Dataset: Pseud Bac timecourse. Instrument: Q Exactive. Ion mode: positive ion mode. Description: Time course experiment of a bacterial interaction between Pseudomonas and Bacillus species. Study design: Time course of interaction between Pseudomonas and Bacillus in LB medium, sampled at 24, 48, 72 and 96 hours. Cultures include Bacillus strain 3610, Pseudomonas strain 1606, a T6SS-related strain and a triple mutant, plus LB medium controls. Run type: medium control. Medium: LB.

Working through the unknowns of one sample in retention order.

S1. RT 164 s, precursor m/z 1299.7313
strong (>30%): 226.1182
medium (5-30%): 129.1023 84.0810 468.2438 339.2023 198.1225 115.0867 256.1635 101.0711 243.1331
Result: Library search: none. No confident formula. Low-mass fragments fit 129.1023 C6H13N2O+, 115.0867 C5H11N2O+, 101.0711 C4H9N2O+, 84.0810 C5H10N+. Possible markers: 84.0810 (lysine or pipecolate immonium).

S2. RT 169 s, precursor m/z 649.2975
strong (>30%): 649.2985 [precursor] 550.2303 [C23H37N5NaO7S+ (loss of C5H9NO)]
medium (5-30%): 447.1997
weak (<5%): 493.2106 380.1222 362.1147 [C15H21N3NaO4S+] 229.1544 [C11H21N2O3+] 475.1989 342.1481 118.0863 [C5H12NO2+]
Result: Likely formula C28H46N6O8S ([M+Na]+, ion C28H46N6NaO8S+). This ion alone may not settle the call.

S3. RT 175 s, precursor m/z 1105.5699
strong (>30%): 86.0965 [C5H12N+] 233.1287 [C13H17N2O2+] 261.1234 [C14H17N2O3+] 243.1086 [C9H15N4O4+] 357.1516 228.1347 [C10H18N3O3+] 229.0937
medium (5-30%): 212.0660 [C8H10N3O4+] 120.0806 [C8H10N+] 390.1793 [C19H20N9O+]
Result: Likely formula C53H76N12O14 ([M+H]+, ion C53H77N12O14+).

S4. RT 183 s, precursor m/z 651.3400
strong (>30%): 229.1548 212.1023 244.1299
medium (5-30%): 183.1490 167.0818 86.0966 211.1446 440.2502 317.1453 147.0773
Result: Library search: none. No confident formula. Low-mass fragments fit 167.0818 C8H11N2O2+, 86.0966 C5H12N+. Possible markers: 86.0966 (leucine or isoleucine immonium).

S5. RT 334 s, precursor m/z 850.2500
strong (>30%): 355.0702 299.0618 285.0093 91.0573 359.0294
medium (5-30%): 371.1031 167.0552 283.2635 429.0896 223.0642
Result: Likely siloxane background ion.

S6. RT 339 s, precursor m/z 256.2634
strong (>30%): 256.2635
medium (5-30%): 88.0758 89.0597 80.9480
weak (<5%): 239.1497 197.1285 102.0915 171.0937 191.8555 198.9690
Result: Likely formula C16H33NO ([M+H]+, ion C16H34NO+).

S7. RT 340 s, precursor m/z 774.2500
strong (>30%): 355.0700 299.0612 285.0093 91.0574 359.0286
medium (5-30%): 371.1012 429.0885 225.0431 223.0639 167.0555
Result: Likely siloxane background ion.

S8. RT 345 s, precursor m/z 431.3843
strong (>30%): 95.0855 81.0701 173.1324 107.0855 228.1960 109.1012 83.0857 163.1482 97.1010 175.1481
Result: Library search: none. Tentative formulas, best first: C24H51N2O4+, score 0.65. Assuming C24H51N2O4+: fragments: 228.1960 C13H26NO2+, 175.1481 C13H19+, 173.1324 C13H17+, 163.1482 C12H19+, 109.1012 C8H13+, 107.0855 C8H11+, 97.1010 C7H13+, 95.0855 C7H11+, 83.0857 C6H11+, 81.0701 C6H9+.

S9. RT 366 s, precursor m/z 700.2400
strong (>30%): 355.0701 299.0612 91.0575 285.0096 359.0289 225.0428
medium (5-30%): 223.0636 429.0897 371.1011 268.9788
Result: Likely siloxane background ion.

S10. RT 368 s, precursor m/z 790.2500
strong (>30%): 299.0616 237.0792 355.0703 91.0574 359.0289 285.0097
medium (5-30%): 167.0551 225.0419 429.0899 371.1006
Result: Likely siloxane background ion.

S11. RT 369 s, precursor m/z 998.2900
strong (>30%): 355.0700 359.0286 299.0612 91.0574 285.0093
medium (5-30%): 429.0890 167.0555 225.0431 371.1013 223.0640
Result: Likely siloxane background ion.

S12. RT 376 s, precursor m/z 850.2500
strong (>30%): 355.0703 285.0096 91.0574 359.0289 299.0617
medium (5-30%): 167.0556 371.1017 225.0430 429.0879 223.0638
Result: Likely siloxane background ion.

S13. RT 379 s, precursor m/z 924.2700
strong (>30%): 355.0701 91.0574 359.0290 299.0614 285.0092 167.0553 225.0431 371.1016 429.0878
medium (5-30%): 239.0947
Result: Likely siloxane background ion.

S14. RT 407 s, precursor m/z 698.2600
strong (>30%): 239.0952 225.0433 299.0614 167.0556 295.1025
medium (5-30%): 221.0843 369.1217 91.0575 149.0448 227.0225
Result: Likely siloxane background ion.

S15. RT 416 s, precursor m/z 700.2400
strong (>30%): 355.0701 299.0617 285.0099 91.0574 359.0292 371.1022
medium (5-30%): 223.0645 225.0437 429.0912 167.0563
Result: Likely siloxane background ion.

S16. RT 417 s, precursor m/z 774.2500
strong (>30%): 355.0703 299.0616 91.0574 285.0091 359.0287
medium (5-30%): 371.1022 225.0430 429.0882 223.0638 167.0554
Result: Likely siloxane background ion.

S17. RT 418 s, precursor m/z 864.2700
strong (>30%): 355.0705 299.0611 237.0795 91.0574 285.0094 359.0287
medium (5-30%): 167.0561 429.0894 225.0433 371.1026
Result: Likely siloxane background ion.

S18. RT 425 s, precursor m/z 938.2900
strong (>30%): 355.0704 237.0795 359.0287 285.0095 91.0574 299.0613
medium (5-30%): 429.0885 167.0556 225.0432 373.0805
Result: Likely siloxane background ion.

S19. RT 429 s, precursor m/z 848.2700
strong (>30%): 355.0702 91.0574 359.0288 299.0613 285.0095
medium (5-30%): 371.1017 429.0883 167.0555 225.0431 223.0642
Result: Likely siloxane background ion.

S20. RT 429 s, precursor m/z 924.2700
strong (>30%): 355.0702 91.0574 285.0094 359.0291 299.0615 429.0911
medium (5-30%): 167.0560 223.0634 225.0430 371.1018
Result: Likely siloxane background ion.

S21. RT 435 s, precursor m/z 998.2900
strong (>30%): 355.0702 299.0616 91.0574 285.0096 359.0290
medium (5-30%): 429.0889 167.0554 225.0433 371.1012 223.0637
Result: Likely siloxane background ion.

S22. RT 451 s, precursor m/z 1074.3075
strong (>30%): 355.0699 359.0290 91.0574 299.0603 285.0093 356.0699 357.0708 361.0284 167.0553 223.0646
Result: Likely siloxane background ion.

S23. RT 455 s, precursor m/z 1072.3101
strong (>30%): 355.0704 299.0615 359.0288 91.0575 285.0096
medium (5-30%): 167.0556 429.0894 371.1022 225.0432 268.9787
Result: Likely siloxane background ion.

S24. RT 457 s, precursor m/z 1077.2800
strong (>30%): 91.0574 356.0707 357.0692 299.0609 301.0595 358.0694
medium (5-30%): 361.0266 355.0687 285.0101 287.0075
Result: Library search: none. No confident formula.

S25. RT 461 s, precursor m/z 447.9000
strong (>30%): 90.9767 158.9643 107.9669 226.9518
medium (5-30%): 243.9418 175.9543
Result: Likely inorganic or metal-containing ion.
